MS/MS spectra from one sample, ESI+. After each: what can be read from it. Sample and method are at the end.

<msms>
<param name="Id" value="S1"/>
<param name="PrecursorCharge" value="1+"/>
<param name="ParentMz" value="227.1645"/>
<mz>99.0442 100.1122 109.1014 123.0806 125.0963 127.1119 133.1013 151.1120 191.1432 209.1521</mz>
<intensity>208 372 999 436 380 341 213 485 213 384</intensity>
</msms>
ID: C13H23O3+; most likely C13H22O3 as [M+H]+. No structure assigned. Estimated probability 0.89. tR 4.8 min.
Assigned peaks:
  99.0442: C5H7O2+
  109.1014: C8H13+
  123.0806: C8H11O+
  125.0963: C8H13O+
  127.1119: C8H15O+
  133.1013: C10H13+ (C3H10O3 lost)
  151.1120: C10H15O+ (C3H8O2 lost)
  191.1432: C13H19O+ (2 H2O lost)
Structure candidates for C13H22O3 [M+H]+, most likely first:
  6,6-dimethyl-2,5,10-undecanetrione, CC(=O)CCCC(C)(C)C(=O)CCC(C)=O 0.19
  other 0.81

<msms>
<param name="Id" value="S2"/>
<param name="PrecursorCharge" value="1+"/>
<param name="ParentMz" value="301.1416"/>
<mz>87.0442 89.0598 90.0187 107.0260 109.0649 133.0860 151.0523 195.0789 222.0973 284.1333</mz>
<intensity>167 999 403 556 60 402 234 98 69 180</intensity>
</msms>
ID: C12H26ClO6+; most likely C12H25ClO6 as [M+H]+. No structure assigned. Likely class: Organooxygen compounds. Estimated probability 0.90. tR 4.4 min.
Assigned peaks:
  87.0442: C4H7O2+
  89.0598: C4H9O2+
  107.0260: C4H8ClO+
  109.0649: C7H9O+
  133.0860: C6H13O3+
  151.0523: C6H12ClO2+
  195.0789: C8H16ClO3+
Structure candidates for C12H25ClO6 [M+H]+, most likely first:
  OCCOCCOCCOCCOCCOCCCl 0.48
  other 0.52

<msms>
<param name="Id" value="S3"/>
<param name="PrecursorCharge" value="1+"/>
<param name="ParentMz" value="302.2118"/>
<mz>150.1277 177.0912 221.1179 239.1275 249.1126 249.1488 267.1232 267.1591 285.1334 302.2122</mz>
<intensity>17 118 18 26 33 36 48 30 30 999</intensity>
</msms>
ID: Tentative composition C19H28NO2+. Estimated probability 0.54. tR 4.7 min.
Assigned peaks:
  150.1277: C10H16N+
  177.0912: C11H13O2+
  302.2122: precursor

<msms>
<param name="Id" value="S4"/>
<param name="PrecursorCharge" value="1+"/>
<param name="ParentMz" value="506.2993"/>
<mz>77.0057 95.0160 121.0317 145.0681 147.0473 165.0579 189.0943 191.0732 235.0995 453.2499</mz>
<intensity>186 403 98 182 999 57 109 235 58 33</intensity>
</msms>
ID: Tentative composition C25H45KN3O5+. This ion alone may not settle the call. Much of the strong signal is not assigned to this ion. tR 4.4 min.

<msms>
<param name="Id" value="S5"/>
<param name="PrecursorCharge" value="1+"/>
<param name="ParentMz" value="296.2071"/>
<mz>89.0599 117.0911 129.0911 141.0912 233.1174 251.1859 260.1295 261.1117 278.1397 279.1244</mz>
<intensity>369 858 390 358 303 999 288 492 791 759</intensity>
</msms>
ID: Ion formula C13H30NO6+; adduct and structure open. This scan alone may not settle the call. tR 4.4 min.

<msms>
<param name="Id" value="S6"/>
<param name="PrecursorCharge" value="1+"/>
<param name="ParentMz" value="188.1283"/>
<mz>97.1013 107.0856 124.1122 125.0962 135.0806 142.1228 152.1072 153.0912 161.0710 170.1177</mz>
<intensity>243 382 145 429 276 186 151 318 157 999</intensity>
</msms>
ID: [M+H]+ of C9H17NO3; best candidate, uncertain: 9-amino-9-oxononanoic acid, NC(=O)CCCCCCCC(=O)O. Likely class: Fatty Acyls. Estimated probability 0.53. tR 4.0 min.
Assigned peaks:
  97.1013: C7H13+ (C2H5NO3 lost)
  107.0856: C8H11+ (CH7NO3 lost)
  124.1122: C8H14N+ (CH2O2 + H2O lost)
  125.0962: C8H13O+ (CH5NO2 lost)
  135.0806: C9H11O+ (2 H2O + NH3 lost)
  142.1228: C8H16NO+ (CH2O2 lost)
  152.1072: C9H14NO+ (2 H2O lost)
  153.0912: C9H13O2+ (H2O + NH3 lost)
  170.1177: C9H16NO2+ (H2O lost)
Structure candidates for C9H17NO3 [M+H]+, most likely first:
  9-amino-9-oxononanoic acid, NC(=O)CCCCCCCC(=O)O 0.53
  8-amino-7-oxononanoic acid, CC(N)C(=O)CCCCCC(=O)O 0.07
  8-amino-2-methyl-8-oxooctanoic acid, CC(CCCCCC(N)=O)C(=O)O 0.05
  other 0.35

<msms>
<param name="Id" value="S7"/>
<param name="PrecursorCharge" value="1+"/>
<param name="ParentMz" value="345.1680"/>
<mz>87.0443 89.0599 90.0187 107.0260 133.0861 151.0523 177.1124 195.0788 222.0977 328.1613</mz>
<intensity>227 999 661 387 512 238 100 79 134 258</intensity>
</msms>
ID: [M+H]+ of C14H29ClO7; best candidate, uncertain: OCCOCCOCCOCCOCCOCCOCCCl. Likely class: Organooxygen compounds. Estimated probability 0.56. tR 4.7 min.
Assigned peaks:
  87.0443: C4H7O2+
  89.0599: C4H9O2+
  107.0260: C4H8ClO+
  133.0861: C6H13O3+
  151.0523: C6H12ClO2+
  177.1124: C8H17O4+
  195.0788: C8H16ClO3+
Structure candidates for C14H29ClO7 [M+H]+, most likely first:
  OCCOCCOCCOCCOCCOCCOCCCl 0.56
  other 0.44

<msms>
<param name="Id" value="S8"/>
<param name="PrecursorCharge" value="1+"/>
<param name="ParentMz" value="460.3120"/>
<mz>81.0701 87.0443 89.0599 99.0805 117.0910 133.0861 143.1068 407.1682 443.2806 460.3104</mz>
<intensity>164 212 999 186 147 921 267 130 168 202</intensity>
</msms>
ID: C20H46NO10+; most likely C20H42O10 as [M+NH4]+. No structure assigned. Likely class: Organooxygen compounds. This scan alone may not settle the call. Estimated probability 0.91. tR 4.8 min.
Assigned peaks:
  81.0701: C6H9+
  87.0443: C4H7O2+
  89.0599: C4H9O2+
  99.0805: C6H11O+
  117.0910: C6H13O2+
  133.0861: C6H13O3+
  143.1068: C8H15O2+
  460.3104: precursor

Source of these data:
Source given for the study: Ocean Environmental Samples
Acquired on: Q Exactive
Method: Q Exactive
Data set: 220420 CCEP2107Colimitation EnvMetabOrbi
Keywords: Ocean
